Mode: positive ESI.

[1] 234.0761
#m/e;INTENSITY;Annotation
234.076;75;C12H12NO4+ precursor
216.123;9;
216.065;47;C12H10NO3+
204.065;87;C11H10NO3+
199.098;4;
198.055;1;
188.142;1;
188.070;23;C11H10NO2+
186.055;29;C11H8NO2+
176.071;6;C10H10NO2+
175.063;6;
175.032;3;
174.055;7;C10H8NO2+
170.060;4;
164.034;1;
162.077;4;
162.055;3;
160.075;4;
158.060;17;C10H8NO+
150.077;100;
148.076;1;
146.060;4;C9H8NO+
134.060;3;
133.051;2;
130.065;1;
117.058;1;
104.071;5;
90.056;2;
ID: Composition C12H12NO4+; not identified further. Estimated probability 0.99. Retention time: 8.0 min.

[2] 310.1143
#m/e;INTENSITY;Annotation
310.114;40;C12H16N5O5+ precursor
292.112;1;
266.136;1;
264.115;2;
216.123;2;
203.122;1;
202.107;3;
164.093;100;C7H10N5+
159.066;1;
153.040;1;
152.057;18;C5H6N5O+
146.061;1;
145.076;2;
145.050;2;
144.081;1;
136.062;6;C5H6N5+
126.055;2;
123.117;4;C9H15+
122.054;6;
120.058;4;
102.092;1;
99.045;2;
86.097;1;
84.081;2;
81.070;3;
72.081;1;
70.066;2;
ID: Best ion formula, uncertain: C12H16N5O5+. Estimated probability 0.51. Retention time: 8.0 min.

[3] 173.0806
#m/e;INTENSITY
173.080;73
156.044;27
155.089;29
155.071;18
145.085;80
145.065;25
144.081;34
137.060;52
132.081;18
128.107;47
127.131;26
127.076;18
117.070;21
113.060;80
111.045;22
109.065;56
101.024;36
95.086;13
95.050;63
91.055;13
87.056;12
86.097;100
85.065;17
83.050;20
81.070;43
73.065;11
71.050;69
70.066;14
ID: Neutral losses: CO to 145.085, 2 H2O to 137.060, C2H4O2 to 113.060, CH2O2 + H2O to 109.065. By mass alone: 155.071 C8H11O3+, 127.076 C7H11O2+, 113.060 C6H9O2+, 111.045 C6H7O2+, 109.065 C7H9O+, 101.024 C4H5O3+, 95.086 C7H11+, 95.050 C6H7O+. No confident formula. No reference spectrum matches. Retention time: 8.0 min.

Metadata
Species: Streptomyces scabiei
MS platform: Q Exactive
Run details: strain: 87.22; extract: ethyl acetate; genotype: wild type; medium: modified MYM agar
Title: Streptomyces scabiei 87.22 MYMm/YMSm/OBA positive and negative ionization mode
